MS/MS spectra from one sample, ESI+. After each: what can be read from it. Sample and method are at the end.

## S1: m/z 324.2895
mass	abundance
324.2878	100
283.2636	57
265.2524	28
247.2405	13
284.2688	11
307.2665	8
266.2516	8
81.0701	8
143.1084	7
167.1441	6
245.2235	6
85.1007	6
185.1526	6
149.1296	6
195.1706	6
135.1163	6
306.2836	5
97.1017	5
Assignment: Fragment formulas: 283.2636 C18H35O2+, 265.2524 C18H33O+, 247.2405 C18H31+, 81.0701 C6H9+. Ion formula probably C20H38NO2+. Confidence 0.64. Observed at 6.5 min.

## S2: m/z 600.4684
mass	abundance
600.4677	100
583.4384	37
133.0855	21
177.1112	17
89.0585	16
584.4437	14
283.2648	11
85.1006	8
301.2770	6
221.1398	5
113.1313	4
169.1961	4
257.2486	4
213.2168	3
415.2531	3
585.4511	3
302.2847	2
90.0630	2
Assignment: Peaks explained: 583.4384 C30H63O10+, 177.1112 C8H17O4+, 133.0855 C6H13O3+, 89.0585 C4H9O2+. [M+NH4]+ of C30H62O10; a weak lead is Polidocanol, CCCCCCCCCCCCOCCOCCOCCOCCOCCOCCOCCOCCOCCO or something close to it. Class: Organooxygen compounds. Confidence 0.53. Observed at 6.6 min.
Chance of each structure for C30H62O10 [M+NH4]+: 53% Polidocanol, CCCCCCCCCCCCOCCOCCOCCOCCOCCOCCOCCOCCOCCO | 47% other

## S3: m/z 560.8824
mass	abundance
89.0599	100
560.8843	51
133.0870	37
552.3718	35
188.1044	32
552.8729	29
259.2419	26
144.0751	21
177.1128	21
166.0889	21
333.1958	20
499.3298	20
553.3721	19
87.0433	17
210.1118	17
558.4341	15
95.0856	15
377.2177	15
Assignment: Low-mass fragments fit 95.0856 C7H11+, 89.0599 C4H9O2+, 87.0433 C4H7O2+. Commonly read as 89.0599 (polyethylene glycol unit), though other structures fit. Observed at 6.8 min.

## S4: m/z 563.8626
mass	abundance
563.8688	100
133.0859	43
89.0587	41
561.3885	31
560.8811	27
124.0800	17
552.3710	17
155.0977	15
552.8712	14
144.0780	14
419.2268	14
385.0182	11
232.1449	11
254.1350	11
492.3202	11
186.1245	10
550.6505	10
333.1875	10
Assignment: Low-mass fragments fit 133.0859 C6H13O3+, 89.0587 C4H9O2+. Commonly read as 133.0859 (polyethylene glycol unit), 89.0587 (polyethylene glycol unit), though other structures fit. Observed at 6.7 min.

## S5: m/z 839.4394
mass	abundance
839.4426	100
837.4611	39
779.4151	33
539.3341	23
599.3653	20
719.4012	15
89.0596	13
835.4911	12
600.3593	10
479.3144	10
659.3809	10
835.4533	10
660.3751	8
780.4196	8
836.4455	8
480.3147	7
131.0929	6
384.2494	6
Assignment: Mass differences fit C2H4O2 to 779.4151. Fragments: 779.4151 C39H64NaO14+, 539.3341 C31H48NaO6+. Ion formula probably C41H68NaO16+. Observed at 6.8 min.

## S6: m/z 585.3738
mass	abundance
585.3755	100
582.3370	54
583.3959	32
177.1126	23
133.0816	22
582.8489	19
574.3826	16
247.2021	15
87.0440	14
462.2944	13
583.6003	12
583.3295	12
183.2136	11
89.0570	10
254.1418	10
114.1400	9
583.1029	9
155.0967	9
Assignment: Low-mass fragments fit 87.0440 C4H7O2+. Observed at 6.7 min.

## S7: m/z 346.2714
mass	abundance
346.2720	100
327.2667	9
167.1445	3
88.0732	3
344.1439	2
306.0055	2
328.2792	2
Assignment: Ion formula C20H37NNaO2+; adduct and structure open. Another ion of the same compound would help confirm this. Observed at 6.5 min.

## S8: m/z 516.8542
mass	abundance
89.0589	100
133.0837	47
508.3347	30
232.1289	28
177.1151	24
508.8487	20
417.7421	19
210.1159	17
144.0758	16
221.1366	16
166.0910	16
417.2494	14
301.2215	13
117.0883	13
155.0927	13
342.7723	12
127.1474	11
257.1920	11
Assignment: Low-mass fragments fit 144.0758 C5H10N3O2+, 127.1474 C9H19+, 89.0589 C4H9O2+. Commonly read as 89.0589 (polyethylene glycol unit), though other structures fit. Observed at 6.8 min.

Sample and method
Species: Homo sapiens
MS platform: maXis impact HD
Preparation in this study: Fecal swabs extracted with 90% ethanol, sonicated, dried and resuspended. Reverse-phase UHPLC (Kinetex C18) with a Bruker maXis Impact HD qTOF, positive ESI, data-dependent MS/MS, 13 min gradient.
Material: stool (fecal swab)
Extract: 90% ethanol-water
Method: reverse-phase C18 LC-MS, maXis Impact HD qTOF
Title: American Gut Phase 1 - Metabolomics
